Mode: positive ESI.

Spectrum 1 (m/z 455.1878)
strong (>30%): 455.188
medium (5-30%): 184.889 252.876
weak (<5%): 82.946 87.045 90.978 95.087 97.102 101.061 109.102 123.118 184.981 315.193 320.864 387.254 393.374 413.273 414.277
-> Composition C20H32NaO10+; not identified further. This ion alone may not settle the call. It comes off at 303 s.

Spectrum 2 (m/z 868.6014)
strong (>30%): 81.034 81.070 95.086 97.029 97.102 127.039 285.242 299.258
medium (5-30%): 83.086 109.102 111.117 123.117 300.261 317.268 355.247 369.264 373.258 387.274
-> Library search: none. No confident formula. Fragments with one fitting formula: 127.039 C6H7O3+, 123.117 C9H15+, 111.117 C8H15+, 109.102 C8H13+, 97.102 C7H13+, 97.029 C5H5O2+, 95.086 C7H11+, 83.086 C6H11+, 81.070 C6H9+, 81.034 C5H5O+. It comes off at 301 s.

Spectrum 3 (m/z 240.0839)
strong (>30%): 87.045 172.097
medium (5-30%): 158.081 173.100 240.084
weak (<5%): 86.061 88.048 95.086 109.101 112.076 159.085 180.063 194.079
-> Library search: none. Tentative formulas, best first: C9H15NNaO5+, score 0.29. Fragments with one fitting formula: 172.097 C8H14NO3+, 158.081 C7H12NO3+, 87.045 C4H7O2+. It comes off at 302 s.

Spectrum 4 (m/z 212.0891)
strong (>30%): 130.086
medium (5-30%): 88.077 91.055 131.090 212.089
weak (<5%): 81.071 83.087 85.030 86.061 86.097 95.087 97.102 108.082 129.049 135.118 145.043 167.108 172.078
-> Likely formula C8H15NO4 ([M+Na]+, ion C8H15NNaO4+). Likely class: Carboxylic acids and derivatives. This ion alone may not settle the call. (p = 0.80). It comes off at 304 s.
Annotated peaks: 91.055 C7H7+; 130.086 C6H12NO2+; 212.089 precursor

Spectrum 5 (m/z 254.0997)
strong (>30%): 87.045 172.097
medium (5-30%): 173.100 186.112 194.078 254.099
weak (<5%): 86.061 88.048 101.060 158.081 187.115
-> Tentatively 2-[acetyl(2-acetyloxyethyl)amino]ethyl acetate, CC(=O)OCCN(CCOC(C)=O)C(C)=O (C10H17NO5, [M+Na]+). Likely class: Carboxylic acids and derivatives. (p = 0.65). It comes off at 301 s.
Candidates for C10H17NO5 [M+Na]+, with the chance of each: 0.65 2-[acetyl(2-acetyloxyethyl)amino]ethyl acetate, CC(=O)OCCN(CCOC(C)=O)C(C)=O; 0.35 something else
Annotated peaks: 87.045 C4H7O2+; 172.097 C8H14NO3+; 186.112 C9H16NO3+; 194.078 C8H13NNaO3+; 254.099 precursor

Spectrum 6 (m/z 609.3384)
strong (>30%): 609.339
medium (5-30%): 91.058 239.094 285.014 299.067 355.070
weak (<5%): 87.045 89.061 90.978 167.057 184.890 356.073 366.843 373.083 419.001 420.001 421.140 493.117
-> Likely siloxane background ion. (p = 0.95). It comes off at 297 s.

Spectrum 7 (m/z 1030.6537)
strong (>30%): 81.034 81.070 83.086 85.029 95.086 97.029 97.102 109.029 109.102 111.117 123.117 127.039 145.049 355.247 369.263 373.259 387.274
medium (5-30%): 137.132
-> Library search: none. No confident formula. Fragments with one fitting formula: 145.049 C6H9O4+, 137.132 C10H17+, 127.039 C6H7O3+, 123.117 C9H15+, 111.117 C8H15+, 109.102 C8H13+, 109.029 C6H5O2+, 97.102 C7H13+, 97.029 C5H5O2+, 95.086 C7H11+, 85.029 C4H5O2+, 81.070 C6H9+. It comes off at 300 s.

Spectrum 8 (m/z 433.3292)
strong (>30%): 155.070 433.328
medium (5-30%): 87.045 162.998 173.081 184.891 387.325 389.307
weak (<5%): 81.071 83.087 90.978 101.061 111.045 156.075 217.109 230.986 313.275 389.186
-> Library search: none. No confident formula. Precursor loses CH2O2 to 387.325. Fragments with one fitting formula: 155.070 C8H11O3+. It comes off at 298 s.

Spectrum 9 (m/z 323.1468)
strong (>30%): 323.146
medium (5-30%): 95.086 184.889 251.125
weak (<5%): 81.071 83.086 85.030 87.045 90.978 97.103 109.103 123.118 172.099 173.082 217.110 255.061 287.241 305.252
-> Ion formula probably C15H24NaO6+. A better scan would help confirm this. It comes off at 299 s.

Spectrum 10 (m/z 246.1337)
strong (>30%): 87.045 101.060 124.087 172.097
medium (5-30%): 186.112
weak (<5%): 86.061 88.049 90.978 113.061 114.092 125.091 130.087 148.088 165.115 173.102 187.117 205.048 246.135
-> Likely formula C11H19NO5 ([M+H]+, ion C11H20NO5+). Likely class: Carboxylic acids and derivatives. (p = 0.91). It comes off at 299 s.
Candidates for C11H19NO5 [M+H]+, with the chance of each: 0.14 CCC(=O)OCCN(CCOC(C)=O)C(C)=O (in silico); 0.05 CCC(=O)N(CCOC(C)=O)CCOC(C)=O (in silico); 0.81 something else
Annotated peaks: 87.045 C4H7O2+; 101.060 C5H9O2+; 172.097 C8H14NO3+; 186.112 C9H16NO3+; 246.135 precursor

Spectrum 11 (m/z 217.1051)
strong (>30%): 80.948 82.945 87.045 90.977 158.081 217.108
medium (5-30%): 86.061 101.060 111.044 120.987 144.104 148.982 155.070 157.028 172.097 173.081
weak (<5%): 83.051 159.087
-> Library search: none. No confident formula. Fragments with one fitting formula: 173.081 C8H13O4+, 172.097 C8H14NO3+, 158.081 C7H12NO3+, 155.070 C8H11O3+, 86.061 C4H8NO+. It comes off at 299 s.

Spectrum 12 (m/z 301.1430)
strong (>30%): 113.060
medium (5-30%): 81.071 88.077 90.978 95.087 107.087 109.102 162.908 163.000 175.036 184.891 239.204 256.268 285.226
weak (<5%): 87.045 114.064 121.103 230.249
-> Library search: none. Tentative formulas, best first: C18H21O4+, score 0.08. Fragments with one fitting formula: 113.060 C6H9O2+. It comes off at 298 s.

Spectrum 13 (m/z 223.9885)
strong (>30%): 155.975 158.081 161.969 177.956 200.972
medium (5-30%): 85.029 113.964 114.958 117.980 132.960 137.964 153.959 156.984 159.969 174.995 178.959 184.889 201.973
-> Likely inorganic or metal-containing ion. (p = 0.80). It comes off at 299 s.

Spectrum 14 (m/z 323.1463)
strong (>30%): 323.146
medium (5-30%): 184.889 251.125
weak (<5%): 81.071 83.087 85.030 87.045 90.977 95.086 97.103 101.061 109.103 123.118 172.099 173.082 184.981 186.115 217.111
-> Ion formula probably C15H24NaO6+. This ion alone may not settle the call. It comes off at 306 s.

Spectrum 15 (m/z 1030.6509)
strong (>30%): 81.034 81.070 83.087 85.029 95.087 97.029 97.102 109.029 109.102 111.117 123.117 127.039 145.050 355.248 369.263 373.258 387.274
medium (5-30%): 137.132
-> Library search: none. No confident formula. Fragments with one fitting formula: 145.050 C6H9O4+, 137.132 C10H17+, 127.039 C6H7O3+, 123.117 C9H15+, 111.117 C8H15+, 109.102 C8H13+, 109.029 C6H5O2+, 97.102 C7H13+, 97.029 C5H5O2+, 85.029 C4H5O2+, 81.070 C6H9+, 81.034 C5H5O+. It comes off at 306 s.

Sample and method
Sample origin: Rothia sp.
Acquired on: Q-Exactive
Preparation in this study: Methanol extracts of Rothia isolates analysed by non-targeted LC-MS/MS on a Q-Exactive.
Study design: Non-targeted LC-MS/MS profiling of methanol extracts from two Rothia isolates, with an agar blank, to look at their metabolites including valinomycin. The design compares two isolates.
Extract: methanol
Strain: isolate 32
Dataset: Rothia Isolates
